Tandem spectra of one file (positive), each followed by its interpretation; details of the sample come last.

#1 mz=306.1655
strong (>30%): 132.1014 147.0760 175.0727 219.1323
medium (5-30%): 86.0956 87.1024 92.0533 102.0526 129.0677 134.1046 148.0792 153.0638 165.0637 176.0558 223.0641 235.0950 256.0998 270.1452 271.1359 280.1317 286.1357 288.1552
Mass differences fit H2O to 288.1552. By mass alone: 147.0760 C5H11N2O3+, 86.0956 C5H12N+. Possible markers: 86.0956 (leucine or isoleucine immonium). RT 38 s.

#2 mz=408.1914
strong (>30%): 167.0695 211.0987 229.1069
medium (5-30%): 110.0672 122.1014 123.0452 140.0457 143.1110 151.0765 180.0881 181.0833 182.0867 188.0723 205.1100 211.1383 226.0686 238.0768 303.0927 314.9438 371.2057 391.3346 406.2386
Likely formula C23H25N3O4 ([M+H]+, ion C23H26N3O4+). (p = 0.77). RT 50 s.
Peak assignments: 140.0457: C5H6N3O2+; 167.0695: C9H11O3+; 181.0833: C8H11N3O2+•; 205.1100: C12H15NO2+•; 211.0987: C14H13NO+•
Candidates for C23H25N3O4 [M+H]+, with the chance of each: 32% COc1cc(CN2CCc3c(nc(-c4ccc(C)cc4)[nH]c3=O)C2)cc(O)c1OC; 3% COc1cc(O)cc(OC)c1CN1CCc2c(nc(-c3ccc(C)cc3)[nH]c2=O)C1; 65% none of these

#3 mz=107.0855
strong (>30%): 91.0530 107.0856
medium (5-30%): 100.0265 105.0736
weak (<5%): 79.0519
Ion formula C8H11+; adduct and structure open. A better scan would help confirm this. RT 52 s.

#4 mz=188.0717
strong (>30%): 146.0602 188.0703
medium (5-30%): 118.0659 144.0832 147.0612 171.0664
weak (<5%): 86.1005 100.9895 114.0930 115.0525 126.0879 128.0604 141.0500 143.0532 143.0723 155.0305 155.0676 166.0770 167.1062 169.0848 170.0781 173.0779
Mass differences fit C2H2O to 146.0602. RT 56 s.

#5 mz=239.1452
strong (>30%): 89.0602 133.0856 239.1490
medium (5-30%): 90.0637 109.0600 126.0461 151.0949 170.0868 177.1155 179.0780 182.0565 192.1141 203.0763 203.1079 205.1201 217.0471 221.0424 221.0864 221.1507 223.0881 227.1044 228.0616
No annotation. RT 59 s.

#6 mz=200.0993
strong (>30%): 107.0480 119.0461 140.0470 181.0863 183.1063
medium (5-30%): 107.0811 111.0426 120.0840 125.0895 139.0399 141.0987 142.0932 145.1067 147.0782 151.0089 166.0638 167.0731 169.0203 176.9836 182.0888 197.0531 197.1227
By mass alone: 107.0811 C3H11N2O2+. RT 65 s.

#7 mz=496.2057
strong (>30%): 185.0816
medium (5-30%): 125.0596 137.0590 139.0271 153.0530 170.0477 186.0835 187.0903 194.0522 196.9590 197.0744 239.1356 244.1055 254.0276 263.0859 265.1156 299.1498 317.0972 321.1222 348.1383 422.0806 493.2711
By mass alone: 125.0596 C7H9O2+. RT 103 s.

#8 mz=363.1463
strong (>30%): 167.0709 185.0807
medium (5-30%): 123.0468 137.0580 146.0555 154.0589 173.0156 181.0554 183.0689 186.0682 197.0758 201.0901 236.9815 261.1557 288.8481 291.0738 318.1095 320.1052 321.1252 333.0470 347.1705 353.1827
Best ion formula, uncertain: C17H20FN4O4+. (p = 0.66). RT 111 s.
Peak assignments: 146.0555: C4H8N3O3+; 183.0689: C9H10FNO2+•; 185.0807: C9H13O4+; 197.0758: C14H10F+; 201.0901: C13H13O2+; 321.1252: C16H18FN2O4+
Candidates for C17H19FN4O4 [M+H]+, with the chance of each: 7% Marbofloxacin, CN1CCN(c2c(F)cc3c(=O)c(C(=O)O)cn4c3c2OCN4C)CC1; 3% Cn1nnnc1C(C=CC(O)CC(O)CC(=O)O)=Cc1ccc(F)cc1; 90% none of these

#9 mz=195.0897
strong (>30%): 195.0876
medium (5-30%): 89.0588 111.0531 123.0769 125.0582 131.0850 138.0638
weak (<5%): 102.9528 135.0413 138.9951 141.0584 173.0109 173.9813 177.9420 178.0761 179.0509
Mass differences fit 3 H2O to 141.0584. By mass alone: 131.0850 C10H11+, 89.0588 C4H9O2+. Possible markers: 89.0588 (polyethylene glycol unit). RT 113 s.

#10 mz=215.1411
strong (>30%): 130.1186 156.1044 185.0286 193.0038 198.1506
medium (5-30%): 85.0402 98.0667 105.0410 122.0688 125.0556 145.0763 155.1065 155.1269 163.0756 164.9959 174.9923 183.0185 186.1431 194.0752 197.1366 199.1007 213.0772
By mass alone: 145.0763 C9H9N2+, 85.0402 C3H5N2O+. RT 144 s.

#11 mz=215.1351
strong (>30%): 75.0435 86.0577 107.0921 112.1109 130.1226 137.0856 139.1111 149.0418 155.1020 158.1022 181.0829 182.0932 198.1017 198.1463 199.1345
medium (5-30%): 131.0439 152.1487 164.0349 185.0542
By mass alone: 130.1226 C7H16NO+, 75.0435 C3H7O2+. RT 146 s.

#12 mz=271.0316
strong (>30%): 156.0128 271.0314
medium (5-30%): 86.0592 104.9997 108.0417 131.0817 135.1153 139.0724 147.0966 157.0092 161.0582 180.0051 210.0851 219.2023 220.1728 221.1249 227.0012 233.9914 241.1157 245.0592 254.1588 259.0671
Ion formula C9H11N4O2S2+; adduct and structure open. RT 151 s.

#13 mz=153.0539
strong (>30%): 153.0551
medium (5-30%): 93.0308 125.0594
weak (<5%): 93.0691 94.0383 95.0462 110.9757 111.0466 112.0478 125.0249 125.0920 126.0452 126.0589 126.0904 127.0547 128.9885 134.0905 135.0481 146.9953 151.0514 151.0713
Best ion formula, uncertain: C8H9O3+. A better scan would help confirm this. RT 158 s.

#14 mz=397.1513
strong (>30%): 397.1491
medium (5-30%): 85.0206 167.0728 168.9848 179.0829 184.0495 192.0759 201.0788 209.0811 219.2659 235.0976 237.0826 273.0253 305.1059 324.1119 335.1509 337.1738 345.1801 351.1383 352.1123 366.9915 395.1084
Best ion formula, uncertain: C19H25O9+. A better scan would help confirm this. RT 159 s.

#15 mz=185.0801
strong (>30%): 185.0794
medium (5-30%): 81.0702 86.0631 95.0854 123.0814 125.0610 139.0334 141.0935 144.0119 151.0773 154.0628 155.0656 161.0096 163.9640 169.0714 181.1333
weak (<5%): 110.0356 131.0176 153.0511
Ion formula C9H13O4+; adduct and structure open. Possibly formed in the source. RT 169 s.

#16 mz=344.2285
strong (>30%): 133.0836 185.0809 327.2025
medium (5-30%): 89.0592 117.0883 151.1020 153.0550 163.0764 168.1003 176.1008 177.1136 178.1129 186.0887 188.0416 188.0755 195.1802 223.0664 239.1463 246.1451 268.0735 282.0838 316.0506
Mass differences fit NH3 to 327.2025. By mass alone: 89.0592 C4H9O2+. Possible markers: 89.0592 (polyethylene glycol unit). RT 171 s.

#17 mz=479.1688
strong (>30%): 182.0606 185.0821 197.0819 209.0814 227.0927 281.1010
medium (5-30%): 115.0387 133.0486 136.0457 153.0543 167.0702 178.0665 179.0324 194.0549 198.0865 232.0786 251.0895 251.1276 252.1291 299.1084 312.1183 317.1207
By mass alone: 153.0543 C8H9O3+, 115.0387 C5H7O3+. RT 172 s.

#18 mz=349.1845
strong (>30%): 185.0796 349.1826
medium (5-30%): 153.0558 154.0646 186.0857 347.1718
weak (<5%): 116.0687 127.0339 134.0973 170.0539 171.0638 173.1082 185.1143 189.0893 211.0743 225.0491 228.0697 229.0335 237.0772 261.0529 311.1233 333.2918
Tentatively heptaethylene glycol, OCCOCCOCCOCCOCCOCCOCCO or a related isomer (C14H30O8, [M+Na]+). Another ion of the same compound would help confirm this. (p = 0.55). RT 174 s.
Peak assignments: 185.0796: C9H13O4+; 185.1143: C8H18NaO3+; 349.1826: C14H30NaO8+ (precursor)

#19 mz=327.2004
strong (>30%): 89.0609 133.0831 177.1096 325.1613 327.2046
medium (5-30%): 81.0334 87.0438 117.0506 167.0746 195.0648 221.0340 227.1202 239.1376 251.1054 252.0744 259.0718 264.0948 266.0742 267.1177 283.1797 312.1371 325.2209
By mass alone: 87.0438 C4H7O2+, 81.0334 C5H5O+. RT 178 s.

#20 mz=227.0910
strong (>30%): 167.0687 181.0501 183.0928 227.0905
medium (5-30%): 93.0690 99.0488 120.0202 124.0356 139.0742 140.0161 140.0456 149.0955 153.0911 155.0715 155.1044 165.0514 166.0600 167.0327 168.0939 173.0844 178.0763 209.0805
Best ion formula, uncertain: C11H15O5+. RT 179 s.

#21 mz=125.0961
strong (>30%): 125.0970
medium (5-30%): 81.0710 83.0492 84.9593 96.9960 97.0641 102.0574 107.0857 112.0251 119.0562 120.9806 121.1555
Likely formula C8H12O ([M+H]+, ion C8H13O+). RT 189 s.

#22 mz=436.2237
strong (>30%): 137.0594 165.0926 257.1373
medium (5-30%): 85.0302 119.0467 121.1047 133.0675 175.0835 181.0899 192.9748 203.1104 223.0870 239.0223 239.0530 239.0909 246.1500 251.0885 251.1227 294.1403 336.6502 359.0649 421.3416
Best ion formula, uncertain: C25H30N3O4+. (p = 0.53). RT 196 s.
Peak assignments: 137.0594: C8H9O2+; 223.0870: C14H11N2O+; 257.1373: C11H19N3O4+•
